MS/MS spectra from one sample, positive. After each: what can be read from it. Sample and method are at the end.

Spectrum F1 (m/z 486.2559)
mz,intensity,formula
70.066,12,C4H8N+
102.054,12,C4H8NO2+
110.071,12,C5H8N3+
143.117,67,C7H15N2O+
171.113,20,C8H15N2O2+
181.098,21,
187.108,100,C8H15N2O3+
188.110,14,
200.139,12,C9H18N3O2+
209.093,20,C13H11N3+•
Annotation?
Likely formula C21H35N5O8 ([M+H]+, ion C21H36N5O8+). A better scan would help confirm this. Estimated probability 0.76. Eluted at 156 s.

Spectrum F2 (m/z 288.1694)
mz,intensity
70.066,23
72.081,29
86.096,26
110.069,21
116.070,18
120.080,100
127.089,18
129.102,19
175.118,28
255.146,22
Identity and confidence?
Candidate ion formulas, none certain: C16H22N3O2+ (67% of fragment height). By mass alone: 129.102 C6H13N2O+, 120.080 C8H10N+, 116.070 C5H10NO2+, 86.096 C5H12N+, 72.081 C4H10N+, 70.066 C4H8N+. Commonly read as 120.080 (phenylalanine immonium), 86.096 (leucine or isoleucine immonium), 70.066 (proline immonium), though other structures fit. Eluted at 161 s.

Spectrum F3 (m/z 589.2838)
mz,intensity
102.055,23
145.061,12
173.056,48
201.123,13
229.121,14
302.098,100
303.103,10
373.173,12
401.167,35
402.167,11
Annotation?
By mass alone: 102.055 C4H8NO2+. Eluted at 155 s.

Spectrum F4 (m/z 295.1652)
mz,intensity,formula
91.054,13,C7H7+
107.049,9,C7H7O+
119.049,16,C8H7O+
136.075,100,C8H10NO+
137.077,7,
206.118,11,C12H16NO2+
278.175,8,
What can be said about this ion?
Likely H-Tyr-Ile-OH, CCC(C)C(NC(=O)C(N)Cc1ccc(O)cc1)C(=O)O or a close isomer (C15H22N2O4, [M+H]+). Estimated probability 0.83. Eluted at 159 s.
Candidates for C15H22N2O4 [M+H]+, with the chance of each: H-Tyr-Ile-OH, CCC(C)C(NC(=O)C(N)Cc1ccc(O)cc1)C(=O)O, p=0.36; H-Tyr-Leu-OH, CC(C)CC(NC(=O)C(N)Cc1ccc(O)cc1)C(=O)O, p=0.19; H-Leu-Tyr-OH, CC(C)CC(N)C(=O)NC(Cc1ccc(O)cc1)C(=O)O, p=0.04; other, p=0.41

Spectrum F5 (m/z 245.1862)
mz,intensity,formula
84.081,32,C5H10N+
86.097,100,C5H12N+
109.064,12,C7H9O+
115.055,9,C9H7+
155.118,34,C8H15N2O+
165.069,10,
178.079,12,
194.075,15,
207.083,9,
209.095,24,
What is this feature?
Likely formula C12H24N2O3 ([M+H]+, ion C12H25N2O3+). A better scan would help confirm this. Estimated probability 0.75. Eluted at 152 s.

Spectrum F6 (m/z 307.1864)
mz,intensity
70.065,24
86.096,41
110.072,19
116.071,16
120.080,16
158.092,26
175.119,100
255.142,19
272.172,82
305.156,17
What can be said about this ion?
Candidate ion formulas, none certain: C13H27N2O6+ (83% of fragment height). By mass alone: 116.071 C5H10NO2+, 86.096 C5H12N+, 70.065 C4H8N+. Commonly read as 86.096 (leucine or isoleucine immonium), 70.065 (proline immonium), though other structures fit. Eluted at 162 s.

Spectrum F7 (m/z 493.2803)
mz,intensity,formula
129.138,15,C7H17N2+
155.117,12,C8H15N2O+
198.160,11,C10H20N3O+
229.203,12,
240.171,12,
251.070,12,C16H11O3+
265.085,11,C17H13O3+
464.254,15,C27H34N3O4+
476.259,23,
493.280,100,C28H37N4O4+ (precursor)
Annotation?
Likely formula C28H36N4O4 ([M+H]+, ion C28H37N4O4+). Estimated probability 0.73. Eluted at 153 s.
Candidates for C28H36N4O4 [M+H]+, with the chance of each: O=C1C2c3cc(ccc3OC2c2ccc(O)cc2)C2CC(O)=NCCCN1CCCCNCCCN2, p=0.47; O=C1CC2NCCCNCCCCN(CCCN1)C(=O)C=Cc1ccc(O)c(c1)Oc1ccc2cc1, p=0.14; O=C1CC2NCCCNCCCCN(CCCN1)C(=O)C1c3c(cccc32)OC1c1ccc(O)cc1, p=0.04; other, p=0.35

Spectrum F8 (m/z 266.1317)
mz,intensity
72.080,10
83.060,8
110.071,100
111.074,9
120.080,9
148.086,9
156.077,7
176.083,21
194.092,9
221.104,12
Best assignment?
Candidate ion formulas, none certain: C13H20N3OS+ (50% of fragment height). By mass alone: 148.086 C8H10N3+, 120.080 C8H10N+, 83.060 C4H7N2+, 72.080 C4H10N+. Eluted at 151 s.

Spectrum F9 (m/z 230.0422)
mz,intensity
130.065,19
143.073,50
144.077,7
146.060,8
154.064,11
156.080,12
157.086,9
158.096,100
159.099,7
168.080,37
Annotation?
By mass alone: 130.065 C9H8N+. Commonly read as 130.065 (indole methylene), though other structures fit. Eluted at 151 s.

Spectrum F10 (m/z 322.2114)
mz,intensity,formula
107.049,8,C7H7O+
129.101,13,C6H13N2O+
151.123,60,C9H15N2+
235.179,24,C14H23N2O+
276.206,14,C16H26N3O+
278.131,17,
278.223,51,C16H28N3O+
279.225,8,
280.202,21,
322.211,100,C17H28N3O3+ (precursor)
What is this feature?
Tentative composition C17H28N3O3+. A better scan would help confirm this. Estimated probability 0.89. Eluted at 160 s.

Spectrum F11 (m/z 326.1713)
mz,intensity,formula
110.071,18,C5H8N3+
120.080,17,C8H10N+
136.076,6,C8H10NO+
197.102,9,
209.093,6,C10H13N2O3+
253.154,6,C13H21N2O3+
262.156,10,
280.165,100,C14H22N3O3+
281.168,11,
326.171,10,C15H24N3O5+ (precursor)
What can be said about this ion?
Tentative composition C15H24N3O5+. A better scan would help confirm this. Estimated probability 0.74. Eluted at 156 s.

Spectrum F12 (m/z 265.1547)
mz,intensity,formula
72.081,57,C4H10N+
84.079,5,
86.097,5,
103.053,9,C8H7+
110.070,6,
120.080,100,C8H10N+
121.083,10,
123.081,5,C8H11O+
166.086,12,C9H12NO2+
177.057,5,
Identity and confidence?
Likely formula C14H20N2O3 ([M+H]+, ion C14H21N2O3+). Likely class: Carboxylic acids and derivatives. Estimated probability 0.96. Eluted at 159 s.
Candidates for C14H20N2O3 [M+H]+, with the chance of each: Valylphenylalanine, CC(C)C(N)C(=O)NC(Cc1ccccc1)C(=O)O, p=0.10; other, p=0.90

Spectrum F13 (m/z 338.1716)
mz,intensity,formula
107.048,32,C7H7O+
120.081,16,C8H10N+
136.075,8,C8H10NO+
145.096,16,C6H13N2O2+
149.059,11,C9H9O2+
166.085,18,C9H12NO2+
206.117,100,C12H16NO2+
207.121,9,
246.008,11,
336.228,18,
Which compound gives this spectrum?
Likely formula C16H23N3O5 ([M+H]+, ion C16H24N3O5+). Estimated probability 0.83. Eluted at 150 s.

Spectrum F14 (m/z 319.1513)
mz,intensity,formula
150.055,7,C8H8NO2+
151.124,7,
231.077,31,C12H11N2O3+
233.139,12,C12H17N4O+
259.119,39,C13H15N4O2+
277.129,100,C13H17N4O3+
278.132,15,
284.114,26,C14H14N5O2+
302.125,32,C14H16N5O3+
319.151,10,C14H19N6O3+ (precursor)
Annotation?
Tentative composition C14H19N6O3+. A better scan would help confirm this. Estimated probability 0.75. Eluted at 162 s.

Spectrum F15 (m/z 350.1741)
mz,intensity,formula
84.081,10,C5H10N+
86.097,46,C5H12N+
110.071,38,C5H8N3+
120.080,10,C8H10N+
128.107,22,C7H14NO+
129.101,10,C6H13N2O+
130.088,12,
136.075,15,C8H10NO+
143.117,18,C7H15N2O+
173.128,100,C8H17N2O2+
Annotation?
Likely formula C14H27N3O5S ([M+H]+, ion C14H28N3O5S+). Estimated probability 0.94. Eluted at 163 s.
Candidates for C14H27N3O5S [M+H]+, with the chance of each: Ser-Leu-Met, CSCCC(NC(=O)C(CC(C)C)NC(=O)C(N)CO)C(=O)O, p=0.06; Ser-Ile-Met, CCC(C)C(NC(=O)C(N)CO)C(=O)NC(CCSC)C(=O)O, p=0.05; other, p=0.89

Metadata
Species: Mus musculus
MS platform: maXis
Preparation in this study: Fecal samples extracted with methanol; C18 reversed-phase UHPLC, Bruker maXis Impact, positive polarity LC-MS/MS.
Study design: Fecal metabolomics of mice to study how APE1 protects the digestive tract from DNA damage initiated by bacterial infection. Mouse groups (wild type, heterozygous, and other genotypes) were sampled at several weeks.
Extract: methanol
Material: feces
Method: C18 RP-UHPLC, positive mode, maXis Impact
Title: SEED Mouse Fecal
Tags: mouse, fecal, SEED
